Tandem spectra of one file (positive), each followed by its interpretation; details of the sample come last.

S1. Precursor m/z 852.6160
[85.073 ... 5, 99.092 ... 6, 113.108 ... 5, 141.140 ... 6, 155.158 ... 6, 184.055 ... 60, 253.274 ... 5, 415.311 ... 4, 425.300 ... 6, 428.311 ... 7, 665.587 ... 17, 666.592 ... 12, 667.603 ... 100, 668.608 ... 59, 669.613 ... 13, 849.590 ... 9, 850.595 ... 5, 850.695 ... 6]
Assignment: Best ion formula, uncertain: C48H87NO9P+. Estimated probability 0.52. Elutes at 8.1 min.

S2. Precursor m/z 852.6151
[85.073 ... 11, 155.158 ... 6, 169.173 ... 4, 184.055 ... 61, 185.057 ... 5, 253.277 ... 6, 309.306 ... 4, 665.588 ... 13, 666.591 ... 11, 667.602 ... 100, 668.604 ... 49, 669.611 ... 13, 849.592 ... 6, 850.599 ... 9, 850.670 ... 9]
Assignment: Fragments: 667.602 C45H79O3+, 665.588 C45H77O3+. Best ion formula, uncertain: C48H87NO9P+. Estimated probability 0.52. Elutes at 8.2 min.

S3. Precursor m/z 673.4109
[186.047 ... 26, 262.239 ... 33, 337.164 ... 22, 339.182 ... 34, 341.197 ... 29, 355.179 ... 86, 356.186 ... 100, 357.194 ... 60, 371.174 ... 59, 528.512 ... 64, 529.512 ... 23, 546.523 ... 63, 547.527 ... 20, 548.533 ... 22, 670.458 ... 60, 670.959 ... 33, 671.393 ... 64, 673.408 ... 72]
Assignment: Ranked ion formulas (unconfirmed): C34H61N2O9S+ (score 0.13, explains 58%). Elutes at 8.2 min.

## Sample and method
Species: Sarcophyton glaucum
Instrument: maXis
This injection: material: soft coral tissue, dried; latitude and longitude as deposited: 7.70 N, 134.56 E; genotype: clade D; method: C18 reverse phase, ESI positive, maXis; extract: dichloromethane-methanol (1:1)
Title: Sarcophyton coral samples from Palau
